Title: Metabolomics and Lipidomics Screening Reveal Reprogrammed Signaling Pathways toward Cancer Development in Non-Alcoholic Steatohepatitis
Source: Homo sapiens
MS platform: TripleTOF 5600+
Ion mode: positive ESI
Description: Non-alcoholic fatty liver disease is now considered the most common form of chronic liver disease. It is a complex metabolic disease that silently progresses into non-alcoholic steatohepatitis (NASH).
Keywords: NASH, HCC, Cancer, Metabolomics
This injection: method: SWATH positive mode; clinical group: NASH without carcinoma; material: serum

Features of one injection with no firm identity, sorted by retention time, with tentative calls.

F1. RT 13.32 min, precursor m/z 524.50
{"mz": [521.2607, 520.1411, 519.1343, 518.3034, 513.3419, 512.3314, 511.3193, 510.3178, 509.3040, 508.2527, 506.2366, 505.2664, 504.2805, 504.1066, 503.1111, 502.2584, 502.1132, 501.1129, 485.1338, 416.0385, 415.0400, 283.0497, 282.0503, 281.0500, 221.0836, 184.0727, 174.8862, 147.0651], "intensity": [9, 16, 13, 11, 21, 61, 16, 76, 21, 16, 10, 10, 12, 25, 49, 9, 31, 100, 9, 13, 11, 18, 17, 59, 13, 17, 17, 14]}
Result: Reads as siloxane background ion. This scan alone may not settle the call.

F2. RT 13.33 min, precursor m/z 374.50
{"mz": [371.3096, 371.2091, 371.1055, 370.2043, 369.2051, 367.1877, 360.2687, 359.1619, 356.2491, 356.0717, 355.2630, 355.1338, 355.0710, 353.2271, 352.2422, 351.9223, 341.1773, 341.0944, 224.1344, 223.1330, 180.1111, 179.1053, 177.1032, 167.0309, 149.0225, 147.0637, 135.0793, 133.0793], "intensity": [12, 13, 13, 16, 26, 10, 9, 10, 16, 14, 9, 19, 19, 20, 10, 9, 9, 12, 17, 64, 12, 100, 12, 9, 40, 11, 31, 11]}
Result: Reads as siloxane background ion. This scan alone may not settle the call.

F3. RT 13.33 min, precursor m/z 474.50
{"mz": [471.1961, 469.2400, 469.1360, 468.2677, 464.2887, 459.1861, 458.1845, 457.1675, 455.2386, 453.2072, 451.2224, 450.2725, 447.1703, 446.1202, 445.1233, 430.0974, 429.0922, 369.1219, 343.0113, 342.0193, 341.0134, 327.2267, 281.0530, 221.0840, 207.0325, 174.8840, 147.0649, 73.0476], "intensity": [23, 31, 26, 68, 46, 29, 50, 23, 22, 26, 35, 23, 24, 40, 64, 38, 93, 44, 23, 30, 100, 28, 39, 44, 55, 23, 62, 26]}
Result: Reads as siloxane background ion. This scan alone may not settle the call.

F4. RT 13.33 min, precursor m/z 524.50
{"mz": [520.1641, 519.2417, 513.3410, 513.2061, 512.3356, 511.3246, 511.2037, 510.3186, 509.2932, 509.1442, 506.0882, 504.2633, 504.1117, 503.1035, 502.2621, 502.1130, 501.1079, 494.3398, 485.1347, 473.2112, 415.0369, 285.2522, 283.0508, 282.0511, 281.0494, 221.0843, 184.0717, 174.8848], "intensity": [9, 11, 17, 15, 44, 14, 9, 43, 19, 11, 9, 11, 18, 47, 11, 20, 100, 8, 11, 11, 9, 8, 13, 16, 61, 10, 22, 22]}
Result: Reads as siloxane background ion. This scan alone may not settle the call.

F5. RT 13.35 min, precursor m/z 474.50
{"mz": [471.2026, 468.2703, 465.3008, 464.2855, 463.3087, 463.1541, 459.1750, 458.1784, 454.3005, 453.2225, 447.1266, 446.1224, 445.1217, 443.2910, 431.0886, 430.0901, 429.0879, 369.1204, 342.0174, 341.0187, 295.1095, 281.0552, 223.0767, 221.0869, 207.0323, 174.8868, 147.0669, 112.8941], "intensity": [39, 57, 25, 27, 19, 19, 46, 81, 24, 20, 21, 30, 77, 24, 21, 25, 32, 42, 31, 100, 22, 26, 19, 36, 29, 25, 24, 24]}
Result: Reads as siloxane background ion. This scan alone may not settle the call.

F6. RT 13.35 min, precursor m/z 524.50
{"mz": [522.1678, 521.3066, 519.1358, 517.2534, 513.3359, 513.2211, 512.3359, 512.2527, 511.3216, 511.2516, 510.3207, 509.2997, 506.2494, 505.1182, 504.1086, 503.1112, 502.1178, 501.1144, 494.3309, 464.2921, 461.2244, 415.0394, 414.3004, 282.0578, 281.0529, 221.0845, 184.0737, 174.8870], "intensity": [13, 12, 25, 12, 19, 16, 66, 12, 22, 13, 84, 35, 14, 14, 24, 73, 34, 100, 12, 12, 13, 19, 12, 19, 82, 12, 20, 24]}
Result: Reads as siloxane background ion. This scan alone may not settle the call.

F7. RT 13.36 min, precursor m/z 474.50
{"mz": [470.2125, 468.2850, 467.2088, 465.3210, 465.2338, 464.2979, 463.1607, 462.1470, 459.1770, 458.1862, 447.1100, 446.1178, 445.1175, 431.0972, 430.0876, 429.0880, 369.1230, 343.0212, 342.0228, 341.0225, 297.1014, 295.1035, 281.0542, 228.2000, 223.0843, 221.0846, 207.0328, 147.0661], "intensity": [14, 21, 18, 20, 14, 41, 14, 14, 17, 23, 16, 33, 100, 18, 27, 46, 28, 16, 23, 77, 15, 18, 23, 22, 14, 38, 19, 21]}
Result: Reads as siloxane background ion. This scan alone may not settle the call.

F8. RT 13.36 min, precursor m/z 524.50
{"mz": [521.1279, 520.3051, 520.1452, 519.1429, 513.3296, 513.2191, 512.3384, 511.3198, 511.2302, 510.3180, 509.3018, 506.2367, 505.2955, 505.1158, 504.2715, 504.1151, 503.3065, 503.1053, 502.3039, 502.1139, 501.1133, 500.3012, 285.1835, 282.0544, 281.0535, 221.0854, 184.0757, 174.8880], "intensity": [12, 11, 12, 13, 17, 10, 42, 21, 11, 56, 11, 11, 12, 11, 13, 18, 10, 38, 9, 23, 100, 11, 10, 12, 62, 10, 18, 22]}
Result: Reads as siloxane background ion. This scan alone may not settle the call.

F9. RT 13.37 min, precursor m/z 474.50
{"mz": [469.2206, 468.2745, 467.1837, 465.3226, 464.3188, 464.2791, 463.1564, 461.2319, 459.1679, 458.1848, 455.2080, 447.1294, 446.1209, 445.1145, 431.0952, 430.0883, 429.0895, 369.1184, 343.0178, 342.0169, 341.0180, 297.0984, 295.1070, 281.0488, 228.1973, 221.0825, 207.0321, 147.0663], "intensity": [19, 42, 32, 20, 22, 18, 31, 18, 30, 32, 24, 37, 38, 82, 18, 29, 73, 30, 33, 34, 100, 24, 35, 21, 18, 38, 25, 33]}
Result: Reads as siloxane background ion. This scan alone may not settle the call.

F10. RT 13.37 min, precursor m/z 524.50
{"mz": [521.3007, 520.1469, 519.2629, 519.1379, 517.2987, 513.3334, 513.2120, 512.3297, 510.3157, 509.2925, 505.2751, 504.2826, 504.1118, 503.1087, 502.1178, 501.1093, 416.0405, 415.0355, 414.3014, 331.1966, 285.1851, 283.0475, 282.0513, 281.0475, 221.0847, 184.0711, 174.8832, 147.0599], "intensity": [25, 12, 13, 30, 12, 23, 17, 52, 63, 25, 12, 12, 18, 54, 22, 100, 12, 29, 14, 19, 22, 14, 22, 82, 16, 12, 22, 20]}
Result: Reads as siloxane background ion. This scan alone may not settle the call.

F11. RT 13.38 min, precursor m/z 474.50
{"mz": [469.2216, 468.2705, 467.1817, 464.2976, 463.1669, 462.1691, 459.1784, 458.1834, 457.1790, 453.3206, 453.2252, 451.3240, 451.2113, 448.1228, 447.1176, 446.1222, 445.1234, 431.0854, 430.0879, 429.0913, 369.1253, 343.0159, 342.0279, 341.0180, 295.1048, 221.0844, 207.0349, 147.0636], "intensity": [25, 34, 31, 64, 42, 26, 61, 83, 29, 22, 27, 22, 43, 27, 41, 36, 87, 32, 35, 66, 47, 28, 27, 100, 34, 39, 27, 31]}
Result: Reads as siloxane background ion. This scan alone may not settle the call.

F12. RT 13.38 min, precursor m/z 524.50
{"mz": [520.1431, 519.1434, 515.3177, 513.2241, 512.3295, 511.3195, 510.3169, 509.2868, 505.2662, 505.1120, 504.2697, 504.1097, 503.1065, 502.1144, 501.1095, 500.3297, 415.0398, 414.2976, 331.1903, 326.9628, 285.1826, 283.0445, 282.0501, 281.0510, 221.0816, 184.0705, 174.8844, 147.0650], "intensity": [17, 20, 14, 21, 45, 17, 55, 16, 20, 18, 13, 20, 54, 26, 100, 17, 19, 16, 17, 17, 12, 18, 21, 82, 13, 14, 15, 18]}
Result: Reads as siloxane background ion. This scan alone may not settle the call.

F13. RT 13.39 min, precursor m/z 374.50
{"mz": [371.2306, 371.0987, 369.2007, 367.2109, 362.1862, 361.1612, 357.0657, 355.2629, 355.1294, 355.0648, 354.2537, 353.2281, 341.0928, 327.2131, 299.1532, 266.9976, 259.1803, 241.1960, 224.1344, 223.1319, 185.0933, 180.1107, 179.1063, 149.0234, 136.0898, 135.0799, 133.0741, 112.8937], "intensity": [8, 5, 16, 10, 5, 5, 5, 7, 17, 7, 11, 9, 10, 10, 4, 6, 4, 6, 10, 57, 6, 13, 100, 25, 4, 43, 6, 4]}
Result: Reads as siloxane background ion. This scan alone may not settle the call.

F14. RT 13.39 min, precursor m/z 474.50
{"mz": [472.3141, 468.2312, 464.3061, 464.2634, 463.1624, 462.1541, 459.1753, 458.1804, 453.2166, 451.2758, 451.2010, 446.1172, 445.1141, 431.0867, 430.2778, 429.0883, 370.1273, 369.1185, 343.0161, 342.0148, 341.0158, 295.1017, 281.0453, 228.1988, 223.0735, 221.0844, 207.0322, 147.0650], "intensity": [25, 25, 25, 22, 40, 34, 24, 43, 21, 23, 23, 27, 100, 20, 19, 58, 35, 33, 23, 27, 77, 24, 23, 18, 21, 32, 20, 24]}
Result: Reads as siloxane background ion. This scan alone may not settle the call.

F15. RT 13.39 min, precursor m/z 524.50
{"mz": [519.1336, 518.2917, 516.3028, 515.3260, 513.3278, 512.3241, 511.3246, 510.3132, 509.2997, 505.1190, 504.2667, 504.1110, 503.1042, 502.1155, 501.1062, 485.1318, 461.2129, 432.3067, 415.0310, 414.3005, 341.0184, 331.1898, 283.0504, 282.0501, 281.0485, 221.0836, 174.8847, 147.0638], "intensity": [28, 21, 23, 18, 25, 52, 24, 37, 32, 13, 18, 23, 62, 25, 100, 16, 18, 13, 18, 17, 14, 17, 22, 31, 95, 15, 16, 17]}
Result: Reads as siloxane background ion. This scan alone may not settle the call.

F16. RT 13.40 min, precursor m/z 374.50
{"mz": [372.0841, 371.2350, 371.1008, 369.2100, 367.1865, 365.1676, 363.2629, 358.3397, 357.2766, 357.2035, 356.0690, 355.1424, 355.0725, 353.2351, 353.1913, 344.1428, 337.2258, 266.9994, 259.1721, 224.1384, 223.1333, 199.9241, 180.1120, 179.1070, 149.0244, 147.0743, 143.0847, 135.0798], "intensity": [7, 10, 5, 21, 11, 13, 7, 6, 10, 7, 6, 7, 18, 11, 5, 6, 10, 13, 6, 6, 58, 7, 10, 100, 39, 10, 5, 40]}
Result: Reads as siloxane background ion. This scan alone may not settle the call.

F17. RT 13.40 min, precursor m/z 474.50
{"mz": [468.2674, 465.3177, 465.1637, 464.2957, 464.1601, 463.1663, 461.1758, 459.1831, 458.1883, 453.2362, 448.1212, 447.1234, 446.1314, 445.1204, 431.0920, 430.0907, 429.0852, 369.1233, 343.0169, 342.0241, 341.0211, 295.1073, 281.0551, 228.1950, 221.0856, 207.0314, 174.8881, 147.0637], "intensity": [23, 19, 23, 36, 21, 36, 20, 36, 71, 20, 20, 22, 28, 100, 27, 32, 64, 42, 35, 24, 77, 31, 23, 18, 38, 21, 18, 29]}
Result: Reads as siloxane background ion. This scan alone may not settle the call.

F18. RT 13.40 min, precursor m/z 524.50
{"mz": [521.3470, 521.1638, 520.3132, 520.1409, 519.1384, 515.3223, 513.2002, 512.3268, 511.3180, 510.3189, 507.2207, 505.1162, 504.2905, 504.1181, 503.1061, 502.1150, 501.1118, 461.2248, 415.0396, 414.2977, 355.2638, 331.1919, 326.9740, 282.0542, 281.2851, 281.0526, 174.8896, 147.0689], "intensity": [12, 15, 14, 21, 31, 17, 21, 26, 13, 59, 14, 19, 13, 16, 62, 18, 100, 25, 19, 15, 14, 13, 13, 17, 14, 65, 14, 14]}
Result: Reads as siloxane background ion. This scan alone may not settle the call.

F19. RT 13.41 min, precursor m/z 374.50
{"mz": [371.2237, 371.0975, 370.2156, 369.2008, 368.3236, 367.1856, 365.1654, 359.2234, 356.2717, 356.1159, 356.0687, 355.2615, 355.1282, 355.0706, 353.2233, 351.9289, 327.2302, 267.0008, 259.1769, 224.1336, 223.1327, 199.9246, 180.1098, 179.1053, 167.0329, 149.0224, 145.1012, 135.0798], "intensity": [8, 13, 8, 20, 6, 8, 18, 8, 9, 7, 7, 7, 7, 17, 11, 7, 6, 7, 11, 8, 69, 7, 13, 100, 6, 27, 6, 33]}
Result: Reads as siloxane background ion. This scan alone may not settle the call.
